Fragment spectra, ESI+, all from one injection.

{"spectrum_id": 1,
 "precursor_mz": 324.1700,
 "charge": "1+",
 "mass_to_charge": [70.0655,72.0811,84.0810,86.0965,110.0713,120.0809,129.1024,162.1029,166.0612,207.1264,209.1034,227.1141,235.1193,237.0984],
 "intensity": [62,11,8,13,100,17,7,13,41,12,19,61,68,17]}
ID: Small ions: 120.0809 C8H10N+, 110.0713 C5H8N3+, 86.0965 C5H12N+, 84.0810 C5H10N+, 72.0811 C4H10N+, 70.0655 C4H8N+. Often a marker: 120.0809 (phenylalanine immonium), 110.0713 (histidine immonium), 70.0655 (proline immonium); isomers are possible. Formula: undetermined. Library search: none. Elutes at 0.9 min.

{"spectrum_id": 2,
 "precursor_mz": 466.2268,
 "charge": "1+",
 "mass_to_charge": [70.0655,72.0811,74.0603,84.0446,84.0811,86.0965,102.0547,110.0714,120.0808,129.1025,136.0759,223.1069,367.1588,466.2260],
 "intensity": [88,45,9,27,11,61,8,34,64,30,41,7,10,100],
 "annotation": ["C4H8N+","C4H10N+","C3H8NO+","C4H6NO+","C5H10N+","C5H12N+","C4H8NO2+","C5H8N3+","C8H10N+","","C8H10NO+","","C14H24N4NaO6+ loss of C5H9NO","C19H33N5NaO7+ precursor"]}
ID: Likely formula C19H33N5O7 ([M+Na]+, ion C19H33N5NaO7+). This ion alone may not settle the call. Elutes at 1.0 min.

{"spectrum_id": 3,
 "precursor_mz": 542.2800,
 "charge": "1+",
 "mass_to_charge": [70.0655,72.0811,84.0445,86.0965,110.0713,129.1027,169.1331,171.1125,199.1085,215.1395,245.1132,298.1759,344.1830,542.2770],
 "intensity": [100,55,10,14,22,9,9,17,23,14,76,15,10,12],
 "annotation": ["C4H8N+","C4H10N+","C4H6NO+","C5H12N+","C5H8N3+","","C9H17N2O+","C8H15N2O2+","C9H15N2O3+","C10H19N2O3+","C10H17N2O5+","C14H24N3O4+","","C22H41N5NaO9+ precursor"]}
ID: Likely formula C22H41N5O9 ([M+Na]+, ion C22H41N5NaO9+). This ion alone may not settle the call. Elutes at 1.2 min.

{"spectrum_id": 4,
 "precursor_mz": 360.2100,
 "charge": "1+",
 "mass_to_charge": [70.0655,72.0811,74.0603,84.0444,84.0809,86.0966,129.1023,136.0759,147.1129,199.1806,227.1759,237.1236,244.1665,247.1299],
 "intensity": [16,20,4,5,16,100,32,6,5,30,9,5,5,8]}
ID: Small ions: 136.0759 C8H10NO+, 86.0966 C5H12N+, 84.0809 C5H10N+, 84.0444 C4H6NO+, 72.0811 C4H10N+, 70.0655 C4H8N+. Often a marker: 86.0966 (leucine or isoleucine immonium), 84.0809 (lysine or pipecolate immonium), 70.0655 (proline immonium); isomers are possible. Formula candidates: C20H30N3OS+ (score 0.15, explains 72%). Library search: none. Elutes at 1.0 min.

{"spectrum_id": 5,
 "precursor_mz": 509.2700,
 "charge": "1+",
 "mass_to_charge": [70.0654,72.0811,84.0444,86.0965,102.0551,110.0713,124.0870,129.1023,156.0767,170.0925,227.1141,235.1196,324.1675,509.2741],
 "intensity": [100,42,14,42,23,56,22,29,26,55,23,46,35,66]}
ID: Small ions: 170.0925 C7H12N3O2+, 156.0767 C6H10N3O2+, 124.0870 C6H10N3+, 110.0713 C5H8N3+, 102.0551 C4H8NO2+, 86.0965 C5H12N+, 84.0444 C4H6NO+, 72.0811 C4H10N+, 70.0654 C4H8N+. Often a marker: 110.0713 (histidine immonium), 86.0965 (leucine or isoleucine immonium), 70.0654 (proline immonium); isomers are possible. Formula: undetermined. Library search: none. Elutes at 1.2 min.

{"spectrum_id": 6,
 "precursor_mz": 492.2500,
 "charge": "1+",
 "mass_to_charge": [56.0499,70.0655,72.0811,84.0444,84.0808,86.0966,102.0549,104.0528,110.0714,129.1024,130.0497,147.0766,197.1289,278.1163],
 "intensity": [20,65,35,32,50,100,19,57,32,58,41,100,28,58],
 "annotation": ["C3H6N+","C4H8N+","C4H10N+","C4H6NO+","C5H10N+","C5H12N+","C4H8NO2+","C4H10NS+","C5H8N3+","","C5H8NO3+","C5H11N2O3+","C10H17N2O2+","C10H20N3O4S+"]}
ID: Likely formula C20H37N5O7S ([M+H]+, ion C20H38N5O7S+). Elutes at 1.1 min.

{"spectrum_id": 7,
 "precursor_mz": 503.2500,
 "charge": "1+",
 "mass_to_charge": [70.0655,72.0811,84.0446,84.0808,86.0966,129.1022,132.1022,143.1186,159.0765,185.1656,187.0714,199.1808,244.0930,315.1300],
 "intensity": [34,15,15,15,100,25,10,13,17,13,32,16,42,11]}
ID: Small ions: 159.0765 C6H11N2O3+, 143.1186 C7H15N2O+, 132.1022 C6H14NO2+, 86.0966 C5H12N+, 84.0808 C5H10N+, 84.0446 C4H6NO+, 72.0811 C4H10N+, 70.0655 C4H8N+. Often a marker: 86.0966 (leucine or isoleucine immonium), 84.0446 (glutamate or glutamine fragment), 70.0655 (proline immonium); isomers are possible. Formula candidates: C25H35N4O7+ (score 0.11, explains 100%). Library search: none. Elutes at 1.1 min.

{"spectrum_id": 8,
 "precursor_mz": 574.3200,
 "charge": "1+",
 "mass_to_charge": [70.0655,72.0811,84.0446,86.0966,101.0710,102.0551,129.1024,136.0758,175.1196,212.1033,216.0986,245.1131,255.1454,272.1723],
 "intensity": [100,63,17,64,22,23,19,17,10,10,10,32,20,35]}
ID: Small ions: 136.0758 C8H10NO+, 102.0551 C4H8NO2+, 101.0710 C4H9N2O+, 86.0966 C5H12N+, 84.0446 C4H6NO+, 72.0811 C4H10N+, 70.0655 C4H8N+. Often a marker: 136.0758 (tyrosine immonium), 86.0966 (leucine or isoleucine immonium), 84.0446 (glutamate or glutamine fragment); isomers are possible. Formula: undetermined. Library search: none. Elutes at 1.2 min.

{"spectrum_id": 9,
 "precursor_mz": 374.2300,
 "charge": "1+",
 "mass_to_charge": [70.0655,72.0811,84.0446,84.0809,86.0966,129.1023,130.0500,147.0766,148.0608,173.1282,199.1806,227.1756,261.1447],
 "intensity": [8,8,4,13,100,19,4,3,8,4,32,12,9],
 "annotation": ["C4H8N+","C4H10N+","","C5H10N+","C5H12N+","","","","C5H10NO4+","","C11H23N2O+","C12H23N2O2+","C11H21N2O5+"]}
ID: Tentatively Ile-Ile-Glu, CCC(C)C(N)C(=O)NC(C(=O)NC(CCC(=O)O)C(=O)O)C(C)CC or a related isomer (C17H31N3O6, [M+H]+). Elutes at 1.2 min.
Chance of each structure for C17H31N3O6 [M+H]+: Ile-Ile-Glu, CCC(C)C(N)C(=O)NC(C(=O)NC(CCC(=O)O)C(=O)O)C(C)CC (0.16); Leu-Leu-Glu, CC(C)CC(N)C(=O)NC(CC(C)C)C(=O)NC(CCC(=O)O)C(=O)O (0.10); Ile-Leu-Glu, CCC(C)C(N)C(=O)NC(CC(C)C)C(=O)NC(CCC(=O)O)C(=O)O (0.07); Leu-Ile-Glu, CCC(C)C(NC(=O)C(N)CC(C)C)C(=O)NC(CCC(=O)O)C(=O)O (0.05); something else (0.62)

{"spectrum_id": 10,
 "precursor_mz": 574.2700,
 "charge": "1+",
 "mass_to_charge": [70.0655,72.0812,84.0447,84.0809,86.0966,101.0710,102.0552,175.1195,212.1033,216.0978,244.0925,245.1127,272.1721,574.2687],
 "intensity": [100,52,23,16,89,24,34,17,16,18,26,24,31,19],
 "annotation": ["C4H8N+","C4H10N+","C4H6NO+","C5H10N+","C5H12N+","C4H9N2O+","C4H8NO2+","C6H15N4O2+","C9H14N3O3+","C8H14N3O4+","C9H14N3O5+","C10H17N2O5+","C11H22N5O3+","C24H40N5O11+ precursor"]}
ID: Likely formula C24H39N5O11 ([M+H]+, ion C24H40N5O11+). A better scan would help confirm this. Elutes at 1.2 min.

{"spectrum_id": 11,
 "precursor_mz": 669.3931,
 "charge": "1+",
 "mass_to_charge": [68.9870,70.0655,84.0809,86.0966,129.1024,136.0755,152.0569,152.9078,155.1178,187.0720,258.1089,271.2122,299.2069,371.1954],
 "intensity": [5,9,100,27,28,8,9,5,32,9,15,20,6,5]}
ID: Small ions: 86.0966 C5H12N+, 84.0809 C5H10N+, 70.0655 C4H8N+. Often a marker: 86.0966 (leucine or isoleucine immonium), 84.0809 (lysine or pipecolate immonium); isomers are possible. Formula: undetermined. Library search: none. Elutes at 1.1 min.

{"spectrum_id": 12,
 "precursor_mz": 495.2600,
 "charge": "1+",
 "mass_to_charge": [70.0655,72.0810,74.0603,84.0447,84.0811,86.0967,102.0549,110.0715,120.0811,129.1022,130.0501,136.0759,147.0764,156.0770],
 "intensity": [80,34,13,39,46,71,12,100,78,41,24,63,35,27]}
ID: Small ions: 156.0770 C6H10N3O2+, 147.0764 C5H11N2O3+, 136.0759 C8H10NO+, 130.0501 C5H8NO3+, 120.0811 C8H10N+, 102.0549 C4H8NO2+, 86.0967 C5H12N+, 84.0811 C5H10N+, 84.0447 C4H6NO+, 74.0603 C3H8NO+, 72.0810 C4H10N+, 70.0655 C4H8N+. Often a marker: 136.0759 (tyrosine immonium), 120.0811 (phenylalanine immonium), 86.0967 (leucine or isoleucine immonium); isomers are possible. Formula candidates: C27H35N4O5+ (score 0.14, explains 100%). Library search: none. Elutes at 1.0 min.

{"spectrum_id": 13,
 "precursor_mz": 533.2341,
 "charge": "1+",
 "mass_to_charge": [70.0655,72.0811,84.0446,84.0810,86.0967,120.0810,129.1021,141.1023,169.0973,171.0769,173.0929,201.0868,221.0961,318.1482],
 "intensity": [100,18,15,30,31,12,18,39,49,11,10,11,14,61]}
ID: Small ions: 171.0769 C7H11N2O3+, 169.0973 C8H13N2O2+, 141.1023 C7H13N2O+, 120.0810 C8H10N+, 86.0967 C5H12N+, 84.0810 C5H10N+, 84.0446 C4H6NO+, 72.0811 C4H10N+, 70.0655 C4H8N+. Often a marker: 86.0967 (leucine or isoleucine immonium), 84.0810 (lysine or pipecolate immonium), 70.0655 (proline immonium); isomers are possible. Formula: undetermined. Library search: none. Elutes at 1.0 min.

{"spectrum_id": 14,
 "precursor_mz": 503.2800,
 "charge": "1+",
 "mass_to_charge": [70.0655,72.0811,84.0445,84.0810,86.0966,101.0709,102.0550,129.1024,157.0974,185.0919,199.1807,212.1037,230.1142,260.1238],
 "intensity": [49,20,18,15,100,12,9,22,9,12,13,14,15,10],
 "annotation": ["C4H8N+","C4H10N+","C4H6NO+","C5H10N+","C5H12N+","C4H9N2O+","C4H8NO2+","","C7H13N2O2+","C8H13N2O3+","C11H23N2O+","C9H14N3O3+","C9H16N3O4+","C10H18N3O5+"]}
ID: Best ion formula, uncertain: C21H39N6O8+. This ion alone may not settle the call. Elutes at 0.9 min.

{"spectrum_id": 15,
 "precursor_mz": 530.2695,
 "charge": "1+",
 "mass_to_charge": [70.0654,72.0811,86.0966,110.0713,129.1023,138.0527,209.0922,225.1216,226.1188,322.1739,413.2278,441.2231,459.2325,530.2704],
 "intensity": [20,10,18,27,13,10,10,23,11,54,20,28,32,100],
 "annotation": ["C4H8N+","C4H10N+","C5H12N+","C5H8N3+","","","C10H13N2O3+","C9H18N2NaO3+","C10H16N3O3+","","C19H30N6NaO3+","","C20H32N6NaO5+ loss of C3H5NO","C23H37N7NaO6+ precursor"]}
ID: Likely formula C23H37N7O6 ([M+Na]+, ion C23H37N7NaO6+). Elutes at 1.0 min.
Chance of each structure for C23H37N7O6 [M+Na]+: CC(C)CC(NC(=O)C(C)N)C(=O)N1CCCC1C(=O)NC(Cc1c[nH]cn1)C(=O)NC(C)C(=O)O (0.07); CCC(C)C(N)C(=O)NC(C)C(=O)N1CCCC1C(=O)NC(Cc1cnc[nH]1)C(=O)NC(C)C(=O)O (in silico) (0.04); CCC(C)C(NC(=O)C1CCCN1C(=O)C(C)NC(=O)C(N)Cc1cnc[nH]1)C(=O)NC(C)C(=O)O (in silico) (0.03); something else (0.86)

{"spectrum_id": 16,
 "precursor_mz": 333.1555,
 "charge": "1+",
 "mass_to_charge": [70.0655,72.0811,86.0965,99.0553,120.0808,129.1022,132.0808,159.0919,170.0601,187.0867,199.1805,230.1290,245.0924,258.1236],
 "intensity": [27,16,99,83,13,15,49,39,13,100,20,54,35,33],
 "annotation": ["C4H8N+","C4H10N+","C5H12N+","C4H7N2O+","C8H10N+","","C9H10N+","C10H11N2+","C11H8NO+","C11H11N2O+","","C13H16N3O+","C13H13N2O3+ loss of C3H8N2O","C14H16N3O2+ loss of C2H5NO2"]}
ID: [M+H]+ of C16H20N4O4; probably CC(N)C(=O)NC(Cc1c[nH]c2ccccc12)C(=O)NCC(=O)O or a near isomer. Elutes at 1.1 min.
Chance of each structure for C16H20N4O4 [M+H]+: CC(N)C(=O)NC(Cc1c[nH]c2ccccc12)C(=O)NCC(=O)O (0.74); something else (0.26)

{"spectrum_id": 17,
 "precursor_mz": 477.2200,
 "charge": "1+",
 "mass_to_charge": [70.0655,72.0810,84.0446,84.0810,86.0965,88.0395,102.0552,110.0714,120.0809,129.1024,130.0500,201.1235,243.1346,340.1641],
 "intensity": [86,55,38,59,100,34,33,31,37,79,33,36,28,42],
 "annotation": ["C4H8N+","C4H10N+","C4H6NO+","C5H10N+","C5H12N+","C3H6NO2+","C4H8NO2+","C5H8N3+","C8H10N+","","C5H8NO3+","C9H17N2O3+","","C17H23N3NaO3+"]}
ID: Best ion formula, uncertain: C23H30N6NaO4+. This ion alone may not settle the call. Elutes at 1.2 min.

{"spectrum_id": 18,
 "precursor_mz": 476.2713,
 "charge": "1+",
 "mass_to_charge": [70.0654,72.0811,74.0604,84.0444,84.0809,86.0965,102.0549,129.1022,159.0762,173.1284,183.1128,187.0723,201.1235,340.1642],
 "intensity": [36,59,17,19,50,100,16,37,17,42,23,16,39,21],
 "annotation": ["C4H8N+","C4H10N+","C3H8NO+","C4H6NO+","C5H10N+","C5H12N+","C4H8NO2+","","C6H11N2O3+","C8H17N2O2+","C9H15N2O2+","C7H11N2O4+","C9H17N2O3+","C16H24N2O6+•"]}
ID: Best ion formula, uncertain: C20H38N5O8+. Elutes at 1.0 min.

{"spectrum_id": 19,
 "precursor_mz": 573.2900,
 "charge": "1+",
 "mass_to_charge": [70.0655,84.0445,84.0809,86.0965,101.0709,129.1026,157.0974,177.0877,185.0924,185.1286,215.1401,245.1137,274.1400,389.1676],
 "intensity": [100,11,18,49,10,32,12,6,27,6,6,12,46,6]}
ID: Small ions: 157.0974 C7H13N2O2+, 101.0709 C4H9N2O+, 86.0965 C5H12N+, 84.0809 C5H10N+, 84.0445 C4H6NO+, 70.0655 C4H8N+. Often a marker: 86.0965 (leucine or isoleucine immonium), 84.0809 (lysine or pipecolate immonium), 70.0655 (proline immonium); isomers are possible. Formula: undetermined. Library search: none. Elutes at 0.9 min.

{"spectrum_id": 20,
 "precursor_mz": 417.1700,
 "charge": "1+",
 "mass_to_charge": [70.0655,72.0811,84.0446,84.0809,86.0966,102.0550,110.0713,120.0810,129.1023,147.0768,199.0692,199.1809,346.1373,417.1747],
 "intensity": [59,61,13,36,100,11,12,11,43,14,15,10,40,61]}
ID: Small ions: 147.0768 C5H11N2O3+, 120.0810 C8H10N+, 110.0713 C5H8N3+, 102.0550 C4H8NO2+, 86.0966 C5H12N+, 84.0809 C5H10N+, 84.0446 C4H6NO+, 72.0811 C4H10N+, 70.0655 C4H8N+. Often a marker: 86.0966 (leucine or isoleucine immonium), 84.0809 (lysine or pipecolate immonium), 70.0655 (proline immonium); isomers are possible. Formula: undetermined. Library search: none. Elutes at 1.0 min.

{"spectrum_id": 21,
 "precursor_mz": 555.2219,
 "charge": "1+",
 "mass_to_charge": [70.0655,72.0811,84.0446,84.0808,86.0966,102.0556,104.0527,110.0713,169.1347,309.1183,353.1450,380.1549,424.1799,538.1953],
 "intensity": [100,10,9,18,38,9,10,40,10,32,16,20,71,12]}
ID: Losses from the precursor: NH3 to 538.1953. Small ions: 110.0713 C5H8N3+, 102.0556 C4H8NO2+, 86.0966 C5H12N+, 84.0808 C5H10N+, 84.0446 C4H6NO+, 72.0811 C4H10N+, 70.0655 C4H8N+. Often a marker: 110.0713 (histidine immonium), 86.0966 (leucine or isoleucine immonium), 84.0808 (lysine or pipecolate immonium); isomers are possible. Formula candidates: C31H31N4O6+ (score 0.12, explains 91%); C23H35N6O8S+ (score 0.08, explains 96%). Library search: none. Elutes at 1.0 min.

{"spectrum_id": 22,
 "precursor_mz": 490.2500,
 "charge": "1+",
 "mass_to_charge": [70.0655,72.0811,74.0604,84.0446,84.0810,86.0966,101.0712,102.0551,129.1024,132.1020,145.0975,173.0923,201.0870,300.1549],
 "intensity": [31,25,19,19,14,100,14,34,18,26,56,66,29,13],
 "annotation": ["C4H8N+","C4H10N+","C3H8NO+","C4H6NO+","C5H10N+","C5H12N+","C4H9N2O+","C4H8NO2+","","C6H14NO2+","C6H13N2O2+","C7H13N2O3+","C8H13N2O4+","C13H22N3O5+"]}
ID: Best ion formula, uncertain: C20H36N5O9+. This ion alone may not settle the call. Elutes at 1.1 min.

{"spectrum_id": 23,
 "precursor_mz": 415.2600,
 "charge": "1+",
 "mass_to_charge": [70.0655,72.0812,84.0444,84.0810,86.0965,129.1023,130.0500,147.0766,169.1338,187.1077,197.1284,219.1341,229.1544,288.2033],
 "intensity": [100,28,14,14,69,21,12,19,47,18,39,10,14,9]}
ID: Small ions: 169.1338 C9H17N2O+, 147.0766 C5H11N2O3+, 130.0500 C5H8NO3+, 86.0965 C5H12N+, 84.0810 C5H10N+, 84.0444 C4H6NO+, 72.0812 C4H10N+, 70.0655 C4H8N+. Often a marker: 86.0965 (leucine or isoleucine immonium), 70.0655 (proline immonium); isomers are possible. Formula candidates: C24H35N2O4+ (score 0.37, explains 97%). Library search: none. Elutes at 1.2 min.

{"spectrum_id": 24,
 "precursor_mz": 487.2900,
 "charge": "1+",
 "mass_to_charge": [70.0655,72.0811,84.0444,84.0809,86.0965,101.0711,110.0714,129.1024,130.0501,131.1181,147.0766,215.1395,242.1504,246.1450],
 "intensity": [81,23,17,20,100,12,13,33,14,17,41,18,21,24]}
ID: Small ions: 147.0766 C5H11N2O3+, 131.1181 C6H15N2O+, 130.0501 C5H8NO3+, 110.0714 C5H8N3+, 101.0711 C4H9N2O+, 86.0965 C5H12N+, 84.0809 C5H10N+, 84.0444 C4H6NO+, 72.0811 C4H10N+, 70.0655 C4H8N+. Often a marker: 86.0965 (leucine or isoleucine immonium), 84.0809 (lysine or pipecolate immonium), 84.0444 (glutamate or glutamine fragment); isomers are possible. Formula: undetermined. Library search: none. Elutes at 0.9 min.

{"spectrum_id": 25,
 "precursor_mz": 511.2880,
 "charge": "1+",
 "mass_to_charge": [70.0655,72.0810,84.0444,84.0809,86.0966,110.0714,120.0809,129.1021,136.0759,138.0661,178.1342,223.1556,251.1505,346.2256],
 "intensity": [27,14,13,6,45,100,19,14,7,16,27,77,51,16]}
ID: Small ions: 138.0661 C6H8N3O+, 136.0759 C8H10NO+, 120.0809 C8H10N+, 110.0714 C5H8N3+, 86.0966 C5H12N+, 84.0809 C5H10N+, 84.0444 C4H6NO+, 72.0810 C4H10N+, 70.0655 C4H8N+. Often a marker: 120.0809 (phenylalanine immonium), 110.0714 (histidine immonium), 86.0966 (leucine or isoleucine immonium); isomers are possible. Formula candidates: C23H39N6O7+ (score 0.15, explains 100%). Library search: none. Elutes at 1.0 min.

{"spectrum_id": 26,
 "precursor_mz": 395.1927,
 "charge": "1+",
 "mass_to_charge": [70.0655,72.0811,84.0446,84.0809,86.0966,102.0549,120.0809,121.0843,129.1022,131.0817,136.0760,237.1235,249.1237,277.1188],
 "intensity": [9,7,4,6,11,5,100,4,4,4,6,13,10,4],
 "annotation": ["C4H8N+","C4H10N+","C4H6NO+","C5H10N+","C5H12N+","C4H8NO2+","C8H10N+","","","C5H11N2O2+","C8H10NO+","C12H17N2O3+","C13H17N2O3+",""]}
ID: Likely formula C18H26N4O6 ([M+H]+, ion C18H27N4O6+). A better scan would help confirm this. Elutes at 1.0 min.
Chance of each structure for C18H26N4O6 [M+H]+: Val-Asn-Tyr, CC(C)C(N)C(=O)NC(CC(N)=O)C(=O)NC(Cc1ccc(O)cc1)C(=O)O (0.19); something else (0.81)

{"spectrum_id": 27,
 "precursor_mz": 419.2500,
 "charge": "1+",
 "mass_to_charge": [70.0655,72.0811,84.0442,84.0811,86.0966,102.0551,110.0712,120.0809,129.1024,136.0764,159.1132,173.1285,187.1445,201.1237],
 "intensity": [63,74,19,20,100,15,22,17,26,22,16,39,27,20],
 "annotation": ["C4H8N+","C4H10N+","C4H6NO+","C5H10N+","C5H12N+","C4H8NO2+","C5H8N3+","C8H10N+","","C8H10NO+","C7H15N2O2+","C8H17N2O2+","C9H19N2O2+","C9H17N2O3+"]}
ID: Best ion formula, uncertain: C18H35N4O7+. Elutes at 1.1 min.

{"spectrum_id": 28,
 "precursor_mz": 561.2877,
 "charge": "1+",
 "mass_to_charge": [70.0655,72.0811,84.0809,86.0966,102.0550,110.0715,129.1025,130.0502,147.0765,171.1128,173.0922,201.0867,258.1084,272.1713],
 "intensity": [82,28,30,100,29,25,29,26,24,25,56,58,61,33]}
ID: Small ions: 173.0922 C7H13N2O3+, 147.0765 C5H11N2O3+, 130.0502 C5H8NO3+, 102.0550 C4H8NO2+, 86.0966 C5H12N+, 84.0809 C5H10N+, 72.0811 C4H10N+, 70.0655 C4H8N+. Often a marker: 86.0966 (leucine or isoleucine immonium), 84.0809 (lysine or pipecolate immonium), 70.0655 (proline immonium); isomers are possible. Formula candidates: C23H41N6O10+ (score 0.08, explains 100%). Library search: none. Elutes at 1.1 min.

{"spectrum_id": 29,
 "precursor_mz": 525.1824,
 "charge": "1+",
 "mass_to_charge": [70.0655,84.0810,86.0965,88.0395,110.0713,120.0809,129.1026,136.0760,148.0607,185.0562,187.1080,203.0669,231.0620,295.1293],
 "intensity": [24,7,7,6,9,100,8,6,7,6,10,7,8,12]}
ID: Small ions: 136.0760 C8H10NO+, 120.0809 C8H10N+, 110.0713 C5H8N3+, 88.0395 C3H6NO2+, 86.0965 C5H12N+, 84.0810 C5H10N+, 70.0655 C4H8N+. Often a marker: 120.0809 (phenylalanine immonium), 70.0655 (proline immonium); isomers are possible. Formula: undetermined. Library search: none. Elutes at 1.0 min.

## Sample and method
Source: Mus musculus
Acquired on: Q Exactive
This injection: method: reverse phase C18, positive ESI, Q Exactive; extract: methanol-water (1:1); material: stomach
Title: ABX 3D Mouse Plates 1-16
